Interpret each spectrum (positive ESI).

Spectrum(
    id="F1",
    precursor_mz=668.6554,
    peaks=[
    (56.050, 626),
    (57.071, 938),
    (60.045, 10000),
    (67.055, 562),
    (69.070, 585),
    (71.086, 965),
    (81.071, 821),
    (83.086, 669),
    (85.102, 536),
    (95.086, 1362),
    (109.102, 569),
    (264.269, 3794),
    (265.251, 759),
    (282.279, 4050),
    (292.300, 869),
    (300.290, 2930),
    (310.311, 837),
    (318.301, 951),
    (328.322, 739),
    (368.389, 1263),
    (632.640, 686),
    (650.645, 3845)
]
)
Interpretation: Probably Cer 42:0;O3, C42H85NO4, as [M+H]+. Confidence 0.72. Observed at 416 s.
Fragment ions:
56.050 C3H6N+
57.071 C4H9+
60.045 C2H6NO+
67.055 C5H7+
69.070 C5H9+
71.086 C5H11+
81.071 C6H9+
83.086 C6H11+
85.102 C6H13+
95.086 C7H11+
109.102 C8H13+
264.269 C18H34N+
282.279 C18H36NO+
292.300 C20H38N+
300.290 C18H38NO2+
310.311 C20H40NO+
318.301 C18H40NO3+
328.322 C20H42NO2+
368.389 C24H50NO+
650.645 C42H84NO3+ loss of H2O

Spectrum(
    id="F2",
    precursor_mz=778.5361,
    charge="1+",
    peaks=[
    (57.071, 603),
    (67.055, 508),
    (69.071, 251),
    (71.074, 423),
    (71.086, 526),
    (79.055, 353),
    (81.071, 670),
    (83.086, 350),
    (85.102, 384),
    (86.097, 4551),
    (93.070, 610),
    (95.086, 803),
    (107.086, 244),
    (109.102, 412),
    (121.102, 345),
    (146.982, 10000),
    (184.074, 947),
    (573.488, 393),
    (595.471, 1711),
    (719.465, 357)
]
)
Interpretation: C42H78NNaO8P+; most likely C42H78NO8P as [M+Na]+. No structure assigned. Class: Glycerophospholipids. A better scan would help confirm this. Confidence 0.82. Observed at 319 s.
Fragment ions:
57.071 C4H9+
67.055 C5H7+
71.086 C5H11+
81.071 C6H9+
86.097 C5H12N+
93.070 C7H9+
95.086 C7H11+
109.102 C8H13+
146.982 C2H5NaO4P+

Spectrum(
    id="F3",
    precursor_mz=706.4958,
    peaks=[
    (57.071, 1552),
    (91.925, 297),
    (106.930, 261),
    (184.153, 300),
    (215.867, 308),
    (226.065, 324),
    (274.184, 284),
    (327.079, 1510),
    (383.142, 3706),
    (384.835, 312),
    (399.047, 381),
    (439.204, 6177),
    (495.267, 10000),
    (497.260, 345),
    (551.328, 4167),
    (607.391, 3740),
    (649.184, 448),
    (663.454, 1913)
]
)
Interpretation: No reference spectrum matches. Formula candidates: C44H69NO4P+ 0.14. Observed at 391 s.

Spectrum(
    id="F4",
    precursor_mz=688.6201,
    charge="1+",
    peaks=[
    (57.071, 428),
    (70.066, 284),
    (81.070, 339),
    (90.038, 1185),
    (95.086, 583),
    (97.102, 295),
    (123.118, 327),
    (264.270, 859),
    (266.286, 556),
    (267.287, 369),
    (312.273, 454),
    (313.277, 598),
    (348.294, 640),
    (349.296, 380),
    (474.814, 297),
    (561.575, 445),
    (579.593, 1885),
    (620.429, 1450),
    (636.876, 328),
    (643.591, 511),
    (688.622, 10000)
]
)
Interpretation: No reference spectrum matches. Formula: undetermined. Low-mass fragments fit 95.086 C7H11+, 81.070 C6H9+, 70.066 C4H8N+. Observed at 349 s.

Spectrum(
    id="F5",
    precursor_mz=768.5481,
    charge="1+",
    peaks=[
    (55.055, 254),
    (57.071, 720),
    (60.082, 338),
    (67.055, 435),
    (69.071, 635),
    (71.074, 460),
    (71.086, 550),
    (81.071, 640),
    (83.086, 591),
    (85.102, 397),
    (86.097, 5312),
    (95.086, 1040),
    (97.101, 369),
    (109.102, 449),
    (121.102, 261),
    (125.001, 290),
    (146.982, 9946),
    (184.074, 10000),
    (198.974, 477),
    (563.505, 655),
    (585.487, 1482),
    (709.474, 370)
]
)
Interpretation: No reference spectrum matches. Formula: undetermined. Low-mass fragments fit 95.086 C7H11+, 86.097 C5H12N+, 83.086 C6H11+, 81.071 C6H9+, 71.086 C5H11+, 69.071 C5H9+. Observed at 335 s.

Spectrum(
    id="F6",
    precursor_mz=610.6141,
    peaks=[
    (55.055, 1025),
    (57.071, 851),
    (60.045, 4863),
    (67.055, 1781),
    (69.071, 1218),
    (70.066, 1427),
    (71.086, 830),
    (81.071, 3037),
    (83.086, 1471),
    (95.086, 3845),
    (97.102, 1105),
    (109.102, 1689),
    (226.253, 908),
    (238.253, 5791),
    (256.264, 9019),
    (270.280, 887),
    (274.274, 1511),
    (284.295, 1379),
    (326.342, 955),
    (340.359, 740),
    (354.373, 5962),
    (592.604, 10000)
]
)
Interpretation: Tentatively the lipid Cer 39:0;O2 (C39H79NO3, [M+H]+). Confidence 0.56. Observed at 354 s.
Fragment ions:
55.055 C4H7+
57.071 C4H9+
60.045 C2H6NO+
67.055 C5H7+
69.071 C5H9+
70.066 C4H8N+
71.086 C5H11+
81.071 C6H9+
83.086 C6H11+
95.086 C7H11+
97.102 C7H13+
109.102 C8H13+
226.253 C15H32N+
238.253 C16H32N+
256.264 C16H34NO+
270.280 C17H36NO+
274.274 C16H36NO2+
284.295 C18H38NO+
326.342 C21H44NO+
340.359 C22H46NO+
354.373 C23H48NO+
592.604 C39H78NO2+ loss of H2O

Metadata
Species: Mus musculus
MS platform: Q Exactive
Preparation in this study: Fecal extracts and synthetic bile acid standards analysed by LC-MS/MS on a Q Exactive; some samples spiked with standards at 0.3 uM.
Dose: 0.3 uM
Material: feces
Genotype: ApoE knockout
Treatment: spike-in Phe-CDCA
Dataset: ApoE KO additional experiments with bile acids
Tags: Fecal, Mice, Bile acids
